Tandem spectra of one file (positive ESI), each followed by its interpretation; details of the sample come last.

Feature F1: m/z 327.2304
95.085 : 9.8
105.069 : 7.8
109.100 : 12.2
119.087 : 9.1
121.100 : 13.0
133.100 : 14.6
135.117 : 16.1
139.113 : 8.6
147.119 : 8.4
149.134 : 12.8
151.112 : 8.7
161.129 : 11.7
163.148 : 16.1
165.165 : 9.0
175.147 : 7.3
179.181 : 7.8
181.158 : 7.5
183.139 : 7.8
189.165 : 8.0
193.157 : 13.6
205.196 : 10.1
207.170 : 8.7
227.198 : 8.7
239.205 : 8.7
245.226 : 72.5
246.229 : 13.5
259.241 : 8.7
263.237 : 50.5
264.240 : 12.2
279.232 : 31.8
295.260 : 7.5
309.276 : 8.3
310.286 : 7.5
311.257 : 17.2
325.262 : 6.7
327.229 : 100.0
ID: C20H32NaO2+; most likely C20H32O2 as [M+Na]+. No structure assigned. tR 9.4 min.
Annotated peaks: 327.229 C20H32NaO2+ precursor; 205.196 C15H25+; 193.157 C11H22NaO+; 189.165 C14H21+; 183.139 C11H19O2+; 179.181 C13H23+; 165.165 C12H21+; 163.148 C12H19+; 151.112 C10H15O+; 149.134 C11H17+; 139.113 C9H15O+; 135.117 C10H15+; 119.087 C9H11+; 95.085 C7H11+
Chance of each structure for C20H32O2 [M+Na]+: Copalic acid, C=C1CCC2C(C)(C)CCCC2(C)C1CCC(C)=CC(=O)O 0.25; not listed 0.75

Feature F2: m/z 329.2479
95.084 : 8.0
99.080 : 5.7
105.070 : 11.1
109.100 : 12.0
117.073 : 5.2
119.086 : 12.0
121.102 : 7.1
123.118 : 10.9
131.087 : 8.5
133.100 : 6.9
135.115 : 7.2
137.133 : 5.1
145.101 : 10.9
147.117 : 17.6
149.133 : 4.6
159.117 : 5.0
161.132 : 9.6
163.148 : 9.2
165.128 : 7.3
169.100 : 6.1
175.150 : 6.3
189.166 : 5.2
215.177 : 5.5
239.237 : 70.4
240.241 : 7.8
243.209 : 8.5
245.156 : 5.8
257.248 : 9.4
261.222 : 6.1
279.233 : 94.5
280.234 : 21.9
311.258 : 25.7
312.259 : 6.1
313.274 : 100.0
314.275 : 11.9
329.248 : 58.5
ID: Tentative composition C22H33O2+. tR 9.3 min.

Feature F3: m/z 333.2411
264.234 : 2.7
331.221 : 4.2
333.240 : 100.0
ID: Tentative composition C19H34NaO3+. Another ion of the same compound would help confirm this. tR 9.3 min.

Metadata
Organism or sample type: Homo sapiens
Acquired on: maXis
Study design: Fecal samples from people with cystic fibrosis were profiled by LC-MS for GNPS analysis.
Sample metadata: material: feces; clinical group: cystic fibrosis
Dataset: CF Fecal study
